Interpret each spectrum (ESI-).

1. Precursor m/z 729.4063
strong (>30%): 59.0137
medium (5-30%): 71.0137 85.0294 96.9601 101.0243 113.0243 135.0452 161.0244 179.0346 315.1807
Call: C37H61O14-; most likely C36H60O12 as [M+HCOO]-. No structure assigned. Collision energy 27.5.
Peak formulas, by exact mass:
- 179.0346 C9H7O4-
- 161.0244 C9H5O3-
- 135.0452 C8H7O2-
- 113.0243 C5H5O3-
- 101.0243 C4H5O3-
- 85.0294 C4H5O2-
- 71.0137 C3H3O2-
- 59.0137 C2H3O2-

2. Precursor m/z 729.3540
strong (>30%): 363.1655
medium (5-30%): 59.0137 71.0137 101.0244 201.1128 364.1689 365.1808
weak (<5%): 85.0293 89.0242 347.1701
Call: Best ion formula, uncertain: C32H57O18-. Collision energy 27.5.

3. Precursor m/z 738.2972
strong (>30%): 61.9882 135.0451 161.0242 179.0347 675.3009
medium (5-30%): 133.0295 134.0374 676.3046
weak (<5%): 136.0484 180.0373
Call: No formula scored well. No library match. Collision energy 27.5.

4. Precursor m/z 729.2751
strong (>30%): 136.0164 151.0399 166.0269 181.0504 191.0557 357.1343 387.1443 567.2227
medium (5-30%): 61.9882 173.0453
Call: Losses from the precursor: C6H10O5 to 567.2227. No formula scored well. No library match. Collision energy 27.5.

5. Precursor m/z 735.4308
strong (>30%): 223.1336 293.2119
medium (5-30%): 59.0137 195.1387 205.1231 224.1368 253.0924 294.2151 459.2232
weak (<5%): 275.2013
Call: Best ion formula, uncertain: C40H63O12-. Collision energy 27.5.
Peak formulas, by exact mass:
- 459.2232 C22H35O10-
- 223.1336 C13H19O3-
- 205.1231 C13H17O2-
- 195.1387 C12H19O2-
- 59.0137 C2H3O2-

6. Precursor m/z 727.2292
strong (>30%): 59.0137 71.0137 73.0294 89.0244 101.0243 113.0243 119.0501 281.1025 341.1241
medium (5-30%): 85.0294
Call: Fragments with one fitting formula: 119.0501 C8H7O-, 113.0243 C5H5O3-, 101.0243 C4H5O3-, 89.0244 C3H5O3-, 85.0294 C4H5O2-, 73.0294 C3H5O2-, 71.0137 C3H3O2-, 59.0137 C2H3O2-. Often a marker: 113.0243 (hexuronic acid or hexose fragment), 89.0244 (lactate); isomers are possible. No formula scored well. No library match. Collision energy 27.5.

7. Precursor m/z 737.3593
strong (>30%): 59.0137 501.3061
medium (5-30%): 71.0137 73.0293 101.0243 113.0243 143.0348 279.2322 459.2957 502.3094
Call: Fragments with one fitting formula: 113.0243 C5H5O3-, 101.0243 C4H5O3-, 73.0293 C3H5O2-, 71.0137 C3H3O2-, 59.0137 C2H3O2-. No formula scored well. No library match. Collision energy 27.5.

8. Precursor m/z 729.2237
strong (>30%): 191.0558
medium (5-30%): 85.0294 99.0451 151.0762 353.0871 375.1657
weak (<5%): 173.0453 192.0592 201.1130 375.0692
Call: Best ion formula, uncertain: C32H41O19-. Collision energy 27.5.
Peak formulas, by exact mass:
- 375.1657 C17H27O9-
- 201.1130 C10H17O4-
- 191.0558 C7H11O6-
- 173.0453 C7H9O5-
- 151.0762 C9H11O2-
- 99.0451 C5H7O2-
- 85.0294 C4H5O2-

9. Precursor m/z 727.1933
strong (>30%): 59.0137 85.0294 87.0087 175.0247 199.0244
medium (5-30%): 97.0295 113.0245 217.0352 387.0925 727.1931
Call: C28H39O22-; most likely C28H40O22 as [M-H]-. No structure assigned. Collision energy 27.5.
Peak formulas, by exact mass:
- 727.1931 C28H39O22- precursor
- 217.0352 C8H9O7-
- 199.0244 C8H7O6-
- 175.0247 C6H7O6-
- 113.0245 C5H5O3-
- 97.0295 C5H5O2-
- 87.0087 C3H3O3-
- 85.0294 C4H5O2-
- 59.0137 C2H3O2-

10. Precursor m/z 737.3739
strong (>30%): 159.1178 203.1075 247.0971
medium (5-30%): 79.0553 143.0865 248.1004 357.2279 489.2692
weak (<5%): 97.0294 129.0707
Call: Fragments with one fitting formula: 159.1178 C12H15-, 143.0865 C11H11-, 79.0553 C6H7-. No formula scored well. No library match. Collision energy 27.5.

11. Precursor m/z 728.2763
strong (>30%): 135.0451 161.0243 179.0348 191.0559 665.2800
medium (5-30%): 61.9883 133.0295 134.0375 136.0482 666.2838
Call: No formula scored well. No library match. Collision energy 27.5.

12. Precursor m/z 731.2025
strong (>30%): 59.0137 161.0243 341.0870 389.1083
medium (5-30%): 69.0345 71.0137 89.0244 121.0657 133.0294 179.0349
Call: Fragments with one fitting formula: 121.0657 C8H9O-, 89.0244 C3H5O3-, 71.0137 C3H3O2-, 69.0345 C4H5O-, 59.0137 C2H3O2-. No formula scored well. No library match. Collision energy 27.5.

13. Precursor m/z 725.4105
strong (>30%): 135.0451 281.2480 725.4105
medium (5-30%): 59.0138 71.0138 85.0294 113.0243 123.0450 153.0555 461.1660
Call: Fragments with one fitting formula: 123.0450 C7H7O2-, 113.0243 C5H5O3-, 85.0294 C4H5O2-, 71.0138 C3H3O2-, 59.0138 C2H3O2-. Often a marker: 113.0243 (hexuronic acid or hexose fragment); isomers are possible. No formula scored well. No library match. Collision energy 27.5.

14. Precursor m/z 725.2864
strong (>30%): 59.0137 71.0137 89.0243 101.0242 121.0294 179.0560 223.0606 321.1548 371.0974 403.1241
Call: Best ion formula, uncertain: C31H49O19-. Collision energy 27.5.
Peak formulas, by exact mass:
- 179.0560 C6H11O6-
- 121.0294 C7H5O2-
- 101.0242 C4H5O3-
- 89.0243 C3H5O3-
- 71.0137 C3H3O2-
- 59.0137 C2H3O2-

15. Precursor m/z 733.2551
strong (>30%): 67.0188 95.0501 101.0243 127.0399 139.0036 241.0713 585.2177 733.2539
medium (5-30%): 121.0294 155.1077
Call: Fragments with one fitting formula: 155.1077 C9H15O2-, 127.0399 C6H7O3-, 121.0294 C7H5O2-, 101.0243 C4H5O3-, 95.0501 C6H7O-, 67.0188 C4H3O-. No formula scored well. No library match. Collision energy 27.5.

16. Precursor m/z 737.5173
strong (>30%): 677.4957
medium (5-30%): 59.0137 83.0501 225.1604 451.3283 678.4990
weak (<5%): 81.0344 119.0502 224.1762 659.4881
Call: Losses from the precursor: C2H4O2 to 677.4957. Fragments with one fitting formula: 83.0501 C5H7O-, 59.0137 C2H3O2-. No formula scored well. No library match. Collision energy 27.5.

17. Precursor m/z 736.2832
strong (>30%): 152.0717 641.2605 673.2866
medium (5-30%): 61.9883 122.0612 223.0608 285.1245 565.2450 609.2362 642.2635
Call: Fragments with one fitting formula: 152.0717 C8H10NO2-, 122.0612 C7H8NO-. No formula scored well. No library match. Collision energy 27.5.

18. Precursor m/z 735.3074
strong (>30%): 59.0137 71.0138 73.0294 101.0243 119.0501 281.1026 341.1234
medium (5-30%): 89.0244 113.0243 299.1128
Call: Fragments with one fitting formula: 119.0501 C8H7O-, 113.0243 C5H5O3-, 101.0243 C4H5O3-, 89.0244 C3H5O3-, 73.0294 C3H5O2-, 71.0138 C3H3O2-, 59.0137 C2H3O2-. Often a marker: 113.0243 (hexuronic acid or hexose fragment), 89.0244 (lactate); isomers are possible. Ranked ion formulas (unconfirmed): C38H47N4O9S- 0.09. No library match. Collision energy 27.5.

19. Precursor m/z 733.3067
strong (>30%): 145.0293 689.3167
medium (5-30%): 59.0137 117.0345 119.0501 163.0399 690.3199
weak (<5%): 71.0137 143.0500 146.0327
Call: Losses from the precursor: CO2 to 689.3167. Fragments with one fitting formula: 119.0501 C8H7O-, 117.0345 C8H5O-, 59.0137 C2H3O2-. No formula scored well. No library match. Collision energy 27.5.

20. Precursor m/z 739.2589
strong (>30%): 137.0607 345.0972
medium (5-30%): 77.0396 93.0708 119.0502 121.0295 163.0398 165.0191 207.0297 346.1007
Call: Fragments with one fitting formula: 119.0502 C8H7O-, 93.0708 C7H9-, 77.0396 C6H5-. No formula scored well. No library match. Collision energy 27.5.

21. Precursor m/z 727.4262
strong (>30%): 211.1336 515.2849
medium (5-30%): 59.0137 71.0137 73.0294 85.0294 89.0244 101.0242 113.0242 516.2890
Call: Fragments with one fitting formula: 113.0242 C5H5O3-, 101.0242 C4H5O3-, 89.0244 C3H5O3-, 85.0294 C4H5O2-, 73.0294 C3H5O2-, 71.0137 C3H3O2-, 59.0137 C2H3O2-. No formula scored well. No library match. Collision energy 27.5.

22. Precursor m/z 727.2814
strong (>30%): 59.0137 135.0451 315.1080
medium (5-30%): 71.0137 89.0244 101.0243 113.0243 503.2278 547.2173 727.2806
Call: C34H47O17-; most likely C34H48O17 as [M-H]-. No structure assigned. Collision energy 27.5.
Peak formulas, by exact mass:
- 727.2806 C34H47O17- precursor
- 135.0451 C8H7O2-
- 113.0243 C5H5O3-
- 101.0243 C4H5O3-
- 89.0244 C3H5O3-
- 71.0137 C3H3O2-
- 59.0137 C2H3O2-

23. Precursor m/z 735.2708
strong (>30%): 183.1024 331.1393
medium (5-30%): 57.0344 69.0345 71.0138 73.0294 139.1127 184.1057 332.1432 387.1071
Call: Fragments with one fitting formula: 139.1127 C9H15O-, 73.0294 C3H5O2-, 71.0138 C3H3O2-, 69.0345 C4H5O-, 57.0344 C3H5O-. No formula scored well. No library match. Collision energy 27.5.

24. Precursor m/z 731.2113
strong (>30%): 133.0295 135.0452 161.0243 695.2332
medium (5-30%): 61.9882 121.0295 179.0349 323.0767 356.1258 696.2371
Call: Best ion formula, uncertain: C36H40ClO14-. Collision energy 27.5.
Peak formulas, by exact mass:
- 323.0767 C9H20ClO10-
- 179.0349 C9H7O4-
- 161.0243 C9H5O3-
- 135.0452 C8H7O2-
- 133.0295 C8H5O2-
- 121.0295 C7H5O2-

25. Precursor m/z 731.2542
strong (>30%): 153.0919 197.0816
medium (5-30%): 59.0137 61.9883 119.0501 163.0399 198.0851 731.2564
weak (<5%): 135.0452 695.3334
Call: Fragments with one fitting formula: 119.0501 C8H7O-, 59.0137 C2H3O2-. No formula scored well. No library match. Collision energy 27.5.

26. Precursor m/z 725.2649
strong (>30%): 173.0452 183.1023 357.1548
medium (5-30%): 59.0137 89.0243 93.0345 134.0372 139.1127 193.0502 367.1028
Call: Fragments with one fitting formula: 139.1127 C9H15O-, 93.0345 C6H5O-, 89.0243 C3H5O3-, 59.0137 C2H3O2-. Often a marker: 93.0345 (phenolate); isomers are possible. No formula scored well. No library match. Collision energy 27.5.

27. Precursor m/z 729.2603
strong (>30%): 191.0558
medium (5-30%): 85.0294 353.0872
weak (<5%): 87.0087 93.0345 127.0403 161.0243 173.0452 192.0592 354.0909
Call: Fragments with one fitting formula: 85.0294 C4H5O2-. Ranked ion formulas (unconfirmed): C27H46N4O17P- 0.77. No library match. Collision energy 27.5.

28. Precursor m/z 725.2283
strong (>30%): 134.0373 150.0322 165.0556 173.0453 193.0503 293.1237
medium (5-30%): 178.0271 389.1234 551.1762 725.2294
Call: Ranked ion formulas (unconfirmed): C27H42N4O17P- 0.14. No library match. Collision energy 27.5.

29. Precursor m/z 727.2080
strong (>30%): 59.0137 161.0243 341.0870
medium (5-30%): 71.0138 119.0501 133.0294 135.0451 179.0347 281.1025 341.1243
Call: Fragments with one fitting formula: 119.0501 C8H7O-, 71.0138 C3H3O2-, 59.0137 C2H3O2-. No formula scored well. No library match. Collision energy 27.5.

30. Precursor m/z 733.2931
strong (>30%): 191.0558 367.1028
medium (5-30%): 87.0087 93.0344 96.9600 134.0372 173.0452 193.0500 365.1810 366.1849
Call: Best ion formula, uncertain: C33H49O18-. Collision energy 27.5.
Peak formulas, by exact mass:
- 191.0558 C7H11O6-
- 173.0452 C7H9O5-
- 93.0344 C6H5O-
- 87.0087 C3H3O3-

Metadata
Source given for the study: Osmanthus fragrans
Instrument: Q Exactive
Title: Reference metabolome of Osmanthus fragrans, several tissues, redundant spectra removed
